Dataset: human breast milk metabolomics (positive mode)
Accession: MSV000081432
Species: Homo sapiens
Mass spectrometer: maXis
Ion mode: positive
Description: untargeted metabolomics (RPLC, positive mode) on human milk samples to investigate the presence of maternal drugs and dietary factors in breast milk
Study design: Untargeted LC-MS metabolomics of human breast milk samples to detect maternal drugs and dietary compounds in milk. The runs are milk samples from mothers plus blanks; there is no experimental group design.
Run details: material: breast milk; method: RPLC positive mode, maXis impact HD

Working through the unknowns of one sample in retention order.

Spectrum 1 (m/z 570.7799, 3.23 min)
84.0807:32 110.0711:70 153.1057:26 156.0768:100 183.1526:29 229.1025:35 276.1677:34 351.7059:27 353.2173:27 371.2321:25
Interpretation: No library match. No formula scored well. By mass alone: 84.0807 C5H10N+. Possible markers: 84.0807 (lysine or pipecolate immonium).

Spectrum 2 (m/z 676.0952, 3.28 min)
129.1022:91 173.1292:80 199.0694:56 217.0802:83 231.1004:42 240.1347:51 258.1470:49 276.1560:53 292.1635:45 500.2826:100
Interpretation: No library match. No formula scored well.

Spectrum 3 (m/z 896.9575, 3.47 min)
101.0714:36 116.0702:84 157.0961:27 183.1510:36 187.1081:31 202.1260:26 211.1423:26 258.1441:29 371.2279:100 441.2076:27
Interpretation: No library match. No formula scored well. By mass alone: 116.0702 C5H10NO2+, 101.0714 C4H9N2O+.

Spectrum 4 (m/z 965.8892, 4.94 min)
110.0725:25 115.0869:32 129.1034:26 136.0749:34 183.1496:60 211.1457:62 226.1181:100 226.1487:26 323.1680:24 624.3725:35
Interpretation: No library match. No formula scored well. By mass alone: 115.0869 C5H11N2O+.

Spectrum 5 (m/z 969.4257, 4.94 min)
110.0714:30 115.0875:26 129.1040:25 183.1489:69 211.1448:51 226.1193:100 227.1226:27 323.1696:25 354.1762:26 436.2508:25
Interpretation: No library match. No formula scored well. By mass alone: 129.1040 C6H13N2O+, 115.0875 C5H11N2O+.

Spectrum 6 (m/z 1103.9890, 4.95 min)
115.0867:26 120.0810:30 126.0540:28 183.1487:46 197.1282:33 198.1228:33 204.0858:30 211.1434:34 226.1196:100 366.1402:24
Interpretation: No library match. No formula scored well. By mass alone: 115.0867 C5H11N2O+.

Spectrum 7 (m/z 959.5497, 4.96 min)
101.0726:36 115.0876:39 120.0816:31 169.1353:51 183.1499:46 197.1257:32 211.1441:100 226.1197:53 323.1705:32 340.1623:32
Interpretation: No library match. No formula scored well. By mass alone: 169.1353 C9H17N2O+, 120.0816 C8H10N+, 115.0876 C5H11N2O+, 101.0726 C4H9N2O+. Possible markers: 120.0816 (phenylalanine immonium).

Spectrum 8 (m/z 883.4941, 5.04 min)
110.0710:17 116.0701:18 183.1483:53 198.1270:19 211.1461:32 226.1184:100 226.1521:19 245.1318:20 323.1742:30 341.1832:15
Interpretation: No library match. No formula scored well. By mass alone: 116.0701 C5H10NO2+.

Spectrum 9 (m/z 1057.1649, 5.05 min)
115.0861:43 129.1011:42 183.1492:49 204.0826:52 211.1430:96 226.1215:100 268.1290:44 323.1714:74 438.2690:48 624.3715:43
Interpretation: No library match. No formula scored well. By mass alone: 115.0861 C5H11N2O+.

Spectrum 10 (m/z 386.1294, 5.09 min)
123.0852:11 153.0729:15[C9H13S+] 156.0096:15 200.0860:13[C8H14N3OS+] 215.0945:12 229.1091:100[C12H13N4O+] 230.1154:66 231.1225:36 245.1063:11 386.1297:32[C18H20N5O3S+ precursor]
Interpretation: Likely formula C18H19N5O3S ([M+H]+, ion C18H20N5O3S+).
Chance of each structure for C18H19N5O3S [M+H]+: COc1ccc(C)c(Nc2nccnc2NS(=O)(=O)c2cccc(N)c2)c1: 0.07 | Nc1ccc(S(=O)(=O)Nc2nc3ccccc3nc2N2CCOCC2)cc1: 0.05 | other: 0.88

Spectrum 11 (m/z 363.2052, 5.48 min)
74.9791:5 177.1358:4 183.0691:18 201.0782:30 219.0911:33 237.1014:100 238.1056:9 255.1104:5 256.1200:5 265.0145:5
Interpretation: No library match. Formula candidates: C18H27N4O4+ (score 0.09, explains 83%).

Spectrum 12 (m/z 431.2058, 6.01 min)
79.0575:6 91.0575:8 105.0684:11 107.0906:6 133.0651:100[C9H9O+] 134.0711:25 135.0841:7 183.1223:5 220.1716:6 240.0846:5
Interpretation: Ion formula probably C24H31O7+. This scan alone may not settle the call.

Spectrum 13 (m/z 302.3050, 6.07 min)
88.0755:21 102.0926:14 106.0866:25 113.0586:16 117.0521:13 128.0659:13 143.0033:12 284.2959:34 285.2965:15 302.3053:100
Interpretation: Ion formula probably C18H40NO2+.

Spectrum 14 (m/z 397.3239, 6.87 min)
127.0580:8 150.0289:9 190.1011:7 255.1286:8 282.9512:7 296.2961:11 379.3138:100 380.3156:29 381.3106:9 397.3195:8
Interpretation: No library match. Formula candidates: C26H41N2O+ (score 0.45, explains 34%). Mass differences fit H2O to 379.3138.

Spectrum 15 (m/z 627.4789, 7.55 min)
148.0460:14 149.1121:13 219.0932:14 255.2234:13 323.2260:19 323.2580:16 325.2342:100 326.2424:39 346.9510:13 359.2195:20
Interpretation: Ion formula probably C34H68NaO8+. Another ion of the same compound would help confirm this. Some main peaks are unassigned, so the spectrum may be mixed.

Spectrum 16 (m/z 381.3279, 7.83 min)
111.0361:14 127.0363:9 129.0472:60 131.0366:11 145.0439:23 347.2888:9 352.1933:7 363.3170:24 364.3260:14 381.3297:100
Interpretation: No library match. No formula scored well. Mass differences fit H2O to 363.3170.

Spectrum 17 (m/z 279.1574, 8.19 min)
91.0568:7 108.1194:7 121.0287:9[C7H5O2+] 149.0245:100[C8H5O3+] 149.0641:7 150.0267:10 167.0368:10 178.0802:7 191.0870:10[C15H11+] 233.1340:10
Interpretation: Likely formula C16H22O4 ([M+H]+, ion C16H23O4+). Class: Benzene and substituted derivatives.

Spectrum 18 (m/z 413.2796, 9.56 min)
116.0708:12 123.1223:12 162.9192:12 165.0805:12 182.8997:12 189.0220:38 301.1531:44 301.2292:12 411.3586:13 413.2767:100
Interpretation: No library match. No formula scored well. By mass alone: 116.0708 C5H10NO2+.

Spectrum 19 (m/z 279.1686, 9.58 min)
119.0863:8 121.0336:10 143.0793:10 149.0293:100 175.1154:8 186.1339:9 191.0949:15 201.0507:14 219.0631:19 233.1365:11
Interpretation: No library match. No formula scored well. By mass alone: 119.0863 C9H11+.

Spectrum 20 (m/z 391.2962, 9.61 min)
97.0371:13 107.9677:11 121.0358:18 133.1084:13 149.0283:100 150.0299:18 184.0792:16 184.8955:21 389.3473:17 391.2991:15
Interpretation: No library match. No formula scored well.

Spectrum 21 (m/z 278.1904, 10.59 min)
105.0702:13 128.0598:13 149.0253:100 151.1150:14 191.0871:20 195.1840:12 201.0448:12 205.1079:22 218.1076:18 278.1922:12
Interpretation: Ion formula probably C20H24N+.

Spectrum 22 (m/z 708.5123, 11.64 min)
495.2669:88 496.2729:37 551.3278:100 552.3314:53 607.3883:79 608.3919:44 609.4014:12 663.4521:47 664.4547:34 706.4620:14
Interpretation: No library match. Formula candidates: C37H76NO7P2+ (score 0.12, explains 91%). Mass differences fit C2H7N to 663.4521.
